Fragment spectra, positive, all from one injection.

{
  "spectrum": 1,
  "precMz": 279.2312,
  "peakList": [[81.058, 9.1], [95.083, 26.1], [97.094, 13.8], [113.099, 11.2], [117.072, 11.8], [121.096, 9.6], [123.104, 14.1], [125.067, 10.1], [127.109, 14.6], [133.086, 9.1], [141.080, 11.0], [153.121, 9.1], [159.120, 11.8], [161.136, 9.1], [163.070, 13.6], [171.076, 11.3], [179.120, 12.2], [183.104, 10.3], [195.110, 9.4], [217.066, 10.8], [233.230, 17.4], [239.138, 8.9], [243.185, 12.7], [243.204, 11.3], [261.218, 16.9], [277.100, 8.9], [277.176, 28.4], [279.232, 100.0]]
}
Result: The ion is C18H31O2+. This scan alone may not settle the call. Much of the strong signal is not assigned to this ion. Observed at 294 s.

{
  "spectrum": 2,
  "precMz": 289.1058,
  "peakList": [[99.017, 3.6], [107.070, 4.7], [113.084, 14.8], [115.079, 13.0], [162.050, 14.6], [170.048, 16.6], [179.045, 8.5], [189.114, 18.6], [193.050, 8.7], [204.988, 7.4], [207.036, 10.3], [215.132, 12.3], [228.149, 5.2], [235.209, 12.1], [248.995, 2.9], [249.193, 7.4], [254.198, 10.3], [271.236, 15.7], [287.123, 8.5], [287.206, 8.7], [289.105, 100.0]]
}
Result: By mass alone: 107.070 C4H11O3+, 99.017 C3H3N2O2+. Observed at 295 s.

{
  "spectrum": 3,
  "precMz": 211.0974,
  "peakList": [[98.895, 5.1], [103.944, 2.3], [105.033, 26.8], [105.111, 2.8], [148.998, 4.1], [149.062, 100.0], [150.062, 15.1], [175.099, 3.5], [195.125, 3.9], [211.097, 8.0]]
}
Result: The ion is C11H15O4+. This scan alone may not settle the call. Much of the strong signal is not assigned to this ion. Observed at 297 s.

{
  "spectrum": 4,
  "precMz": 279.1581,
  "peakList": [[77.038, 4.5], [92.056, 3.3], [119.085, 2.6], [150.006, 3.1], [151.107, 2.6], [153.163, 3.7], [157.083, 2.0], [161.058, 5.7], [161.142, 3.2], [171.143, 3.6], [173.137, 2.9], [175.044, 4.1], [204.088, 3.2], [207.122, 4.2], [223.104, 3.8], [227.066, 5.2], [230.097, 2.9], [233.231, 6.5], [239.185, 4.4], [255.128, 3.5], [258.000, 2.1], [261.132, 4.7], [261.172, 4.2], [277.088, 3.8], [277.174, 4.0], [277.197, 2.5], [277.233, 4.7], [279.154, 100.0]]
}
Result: By mass alone: 153.163 C11H21+. Observed at 298 s.

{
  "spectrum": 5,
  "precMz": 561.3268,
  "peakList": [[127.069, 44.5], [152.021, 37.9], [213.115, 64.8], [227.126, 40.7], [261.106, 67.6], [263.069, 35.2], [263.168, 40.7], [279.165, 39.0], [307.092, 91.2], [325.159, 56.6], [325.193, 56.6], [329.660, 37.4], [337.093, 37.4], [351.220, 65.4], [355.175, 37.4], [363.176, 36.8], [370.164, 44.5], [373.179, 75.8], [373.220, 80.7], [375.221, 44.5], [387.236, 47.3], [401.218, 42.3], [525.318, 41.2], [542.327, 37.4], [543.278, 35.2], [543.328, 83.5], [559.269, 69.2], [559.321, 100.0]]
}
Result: Tentative composition C28H49O11+. This scan alone may not settle the call. Much of the strong signal is not assigned to this ion. Observed at 299 s.

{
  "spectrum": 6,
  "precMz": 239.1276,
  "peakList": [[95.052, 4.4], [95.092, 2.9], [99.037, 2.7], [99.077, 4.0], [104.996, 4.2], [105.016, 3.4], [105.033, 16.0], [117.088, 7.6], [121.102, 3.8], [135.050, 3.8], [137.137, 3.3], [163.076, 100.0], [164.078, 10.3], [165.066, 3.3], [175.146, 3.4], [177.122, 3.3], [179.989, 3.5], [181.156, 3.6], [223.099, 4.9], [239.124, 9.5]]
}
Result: C13H19O4+; most likely C13H18O4 as [M+H]+. No structure assigned. Likely class: Benzene and substituted derivatives. This scan alone may not settle the call. Observed at 301 s.
Structure candidates for C13H18O4 [M+H]+, most likely first: 1-(2-hydroxypropoxy)propan-2-yl benzoate, CC(O)COCC(C)OC(=O)c1ccccc1, p=0.17; 1-(1-hydroxypropan-2-yloxy)propan-2-yl benzoate, CC(CO)OCC(C)OC(=O)c1ccccc1, p=0.08; 2-(2-hydroxypropoxy)propyl benzoate, CC(O)COC(C)COC(=O)c1ccccc1, p=0.08; 3-(3-hydroxypropoxy)propyl benzoate, O=C(OCCCOCCCO)c1ccccc1, p=0.05; 2-(1-hydroxypropan-2-yloxy)propyl benzoate, CC(CO)OC(C)COC(=O)c1ccccc1, p=0.04; none of these, p=0.58
Fragment ions: m/z 163.076 C10H11O2+ (loss of C3H8O2); m/z 105.033 C7H5O+

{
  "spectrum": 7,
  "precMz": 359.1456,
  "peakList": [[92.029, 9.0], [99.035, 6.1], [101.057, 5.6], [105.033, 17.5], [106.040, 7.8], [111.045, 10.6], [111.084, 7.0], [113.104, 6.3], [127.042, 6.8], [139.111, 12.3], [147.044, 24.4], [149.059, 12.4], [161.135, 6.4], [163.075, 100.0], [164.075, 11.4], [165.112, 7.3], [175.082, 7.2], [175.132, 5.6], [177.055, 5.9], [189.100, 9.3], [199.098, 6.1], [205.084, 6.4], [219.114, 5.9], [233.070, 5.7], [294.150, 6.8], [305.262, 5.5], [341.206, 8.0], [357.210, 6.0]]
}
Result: C20H23O6+; most likely C20H22O6 as [M+H]+. No structure assigned. This scan alone may not settle the call. Observed at 302 s.
Fragment ions: m/z 199.098 C10H15O4+; m/z 177.055 C10H9O3+; m/z 163.075 C10H11O2+; m/z 149.059 C9H9O2+; m/z 147.044 C9H7O2+; m/z 139.111 C9H15O+; m/z 111.045 C6H7O2+; m/z 105.033 C7H5O+

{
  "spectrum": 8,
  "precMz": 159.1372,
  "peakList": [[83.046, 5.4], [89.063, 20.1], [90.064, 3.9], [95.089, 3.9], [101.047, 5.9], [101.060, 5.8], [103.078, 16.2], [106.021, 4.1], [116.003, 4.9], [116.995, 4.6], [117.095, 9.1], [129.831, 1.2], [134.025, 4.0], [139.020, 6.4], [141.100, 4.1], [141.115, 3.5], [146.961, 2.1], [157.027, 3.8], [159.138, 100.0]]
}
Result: Tentative composition C9H19O2+. Observed at 304 s.

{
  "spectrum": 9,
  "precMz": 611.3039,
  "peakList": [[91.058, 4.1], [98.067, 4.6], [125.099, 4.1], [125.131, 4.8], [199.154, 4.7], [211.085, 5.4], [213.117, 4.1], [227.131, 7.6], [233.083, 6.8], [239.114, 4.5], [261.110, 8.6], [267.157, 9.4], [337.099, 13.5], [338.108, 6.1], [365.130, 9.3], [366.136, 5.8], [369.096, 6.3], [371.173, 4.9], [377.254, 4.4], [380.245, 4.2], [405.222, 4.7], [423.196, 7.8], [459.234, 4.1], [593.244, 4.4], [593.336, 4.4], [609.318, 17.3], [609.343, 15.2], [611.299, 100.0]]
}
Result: The ion is C29H48NaO12+. Another ion of the same compound would help confirm this. Observed at 304 s.

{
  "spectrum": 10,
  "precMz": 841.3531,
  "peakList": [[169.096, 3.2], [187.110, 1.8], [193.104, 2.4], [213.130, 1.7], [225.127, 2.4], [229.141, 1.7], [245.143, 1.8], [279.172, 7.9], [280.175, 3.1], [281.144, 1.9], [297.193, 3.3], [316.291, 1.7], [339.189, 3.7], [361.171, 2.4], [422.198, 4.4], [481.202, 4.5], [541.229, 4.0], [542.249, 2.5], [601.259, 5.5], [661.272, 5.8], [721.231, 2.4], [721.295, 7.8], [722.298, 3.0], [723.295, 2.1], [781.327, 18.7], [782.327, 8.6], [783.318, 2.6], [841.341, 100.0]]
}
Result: Tentative composition C44H57O16+. This spectrum alone may not be enough to confirm it. Observed at 307 s.
Structure candidates for C22H28O8 [2M+H]+, most likely first: Lyoniresinol, COc1cc(C2c3c(cc(OC)c(O)c3OC)CC(CO)C2CO)cc(OC)c1O, p=0.30; COc1cc(C2c3c(cc(OC)c(OC)c3O)CC(CO)C2CO)cc(OC)c1O, p=0.05; none of these, p=0.65
Fragment ions: m/z 783.318 C41H51O15+ (loss of C3H6O); m/z 723.295 C39H47O13+; m/z 721.295 C43H45O10+; m/z 601.259 C32H41O11+; m/z 541.229 C26H37O12+; m/z 361.171 C13H29O11+; m/z 297.193 C13H29O7+; m/z 279.172 C20H23O+; m/z 225.127 C16H17O+; m/z 187.110 C13H15O+

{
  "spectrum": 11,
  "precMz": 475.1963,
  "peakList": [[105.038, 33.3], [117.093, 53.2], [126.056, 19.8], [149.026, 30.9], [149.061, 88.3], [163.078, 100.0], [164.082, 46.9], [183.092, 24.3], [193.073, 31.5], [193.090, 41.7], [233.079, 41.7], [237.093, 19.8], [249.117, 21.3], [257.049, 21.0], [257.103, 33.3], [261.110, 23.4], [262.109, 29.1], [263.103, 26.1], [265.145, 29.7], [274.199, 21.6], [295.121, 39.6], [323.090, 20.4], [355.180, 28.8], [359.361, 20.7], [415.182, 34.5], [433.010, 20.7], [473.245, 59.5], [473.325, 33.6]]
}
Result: Tentative composition C25H31O9+. Another ion of the same compound would help confirm this. Much of the strong signal is not assigned to this ion. Observed at 307 s.

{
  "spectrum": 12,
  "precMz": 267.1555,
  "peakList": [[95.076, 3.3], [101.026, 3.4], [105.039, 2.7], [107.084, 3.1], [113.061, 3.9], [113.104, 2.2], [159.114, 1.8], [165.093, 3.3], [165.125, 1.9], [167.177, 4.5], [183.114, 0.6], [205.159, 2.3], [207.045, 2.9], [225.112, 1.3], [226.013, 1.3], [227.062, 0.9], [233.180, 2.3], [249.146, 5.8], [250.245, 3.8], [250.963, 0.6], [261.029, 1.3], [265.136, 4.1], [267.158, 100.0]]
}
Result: Tentative composition C15H23O4+. This scan alone may not settle the call. Observed at 308 s.

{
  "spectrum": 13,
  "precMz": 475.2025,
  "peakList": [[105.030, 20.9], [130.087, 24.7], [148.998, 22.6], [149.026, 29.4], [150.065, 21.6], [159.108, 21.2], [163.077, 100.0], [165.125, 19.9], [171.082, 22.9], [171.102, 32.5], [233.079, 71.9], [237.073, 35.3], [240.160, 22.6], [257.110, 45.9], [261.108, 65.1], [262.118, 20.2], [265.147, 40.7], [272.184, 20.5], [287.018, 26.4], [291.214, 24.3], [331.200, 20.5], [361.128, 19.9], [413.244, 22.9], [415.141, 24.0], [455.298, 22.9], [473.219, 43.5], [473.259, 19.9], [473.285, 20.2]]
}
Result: Unassigned. Observed at 309 s.

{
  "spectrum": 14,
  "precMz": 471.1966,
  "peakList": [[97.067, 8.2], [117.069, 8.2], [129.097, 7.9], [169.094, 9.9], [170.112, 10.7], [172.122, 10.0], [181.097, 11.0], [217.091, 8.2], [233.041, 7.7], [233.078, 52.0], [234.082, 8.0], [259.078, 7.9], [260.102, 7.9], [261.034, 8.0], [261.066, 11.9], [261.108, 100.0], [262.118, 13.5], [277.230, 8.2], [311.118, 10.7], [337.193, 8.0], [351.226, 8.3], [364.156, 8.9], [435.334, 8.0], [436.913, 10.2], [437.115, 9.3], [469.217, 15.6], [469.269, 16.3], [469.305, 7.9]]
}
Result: C24H32NaO8+; most likely C24H32O8 as [M+Na]+. No structure assigned. This scan alone may not settle the call. Observed at 309 s.
Fragment ions: m/z 261.108 C13H18NaO4+

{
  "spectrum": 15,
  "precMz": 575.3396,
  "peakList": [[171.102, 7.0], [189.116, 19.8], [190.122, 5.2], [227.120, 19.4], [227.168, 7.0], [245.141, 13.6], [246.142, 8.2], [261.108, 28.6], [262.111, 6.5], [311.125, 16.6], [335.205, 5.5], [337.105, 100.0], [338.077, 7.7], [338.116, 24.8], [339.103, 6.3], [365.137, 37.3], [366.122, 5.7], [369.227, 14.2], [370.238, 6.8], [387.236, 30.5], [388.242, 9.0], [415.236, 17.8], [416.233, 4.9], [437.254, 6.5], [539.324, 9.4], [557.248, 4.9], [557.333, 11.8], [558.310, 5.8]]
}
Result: Tentative composition C29H51O11+. This scan alone may not settle the call. Much of the strong signal is not assigned to this ion. Observed at 309 s.

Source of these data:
Sample origin: Homo sapiens
Mass spectrometer: maXis
Study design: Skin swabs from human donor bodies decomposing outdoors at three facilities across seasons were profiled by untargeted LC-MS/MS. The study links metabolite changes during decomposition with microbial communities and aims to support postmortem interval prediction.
Clinical group: deceased
Extract: 80% methanol
Treatment: decomposition of donor body outdoors
Material: skin swab
Method: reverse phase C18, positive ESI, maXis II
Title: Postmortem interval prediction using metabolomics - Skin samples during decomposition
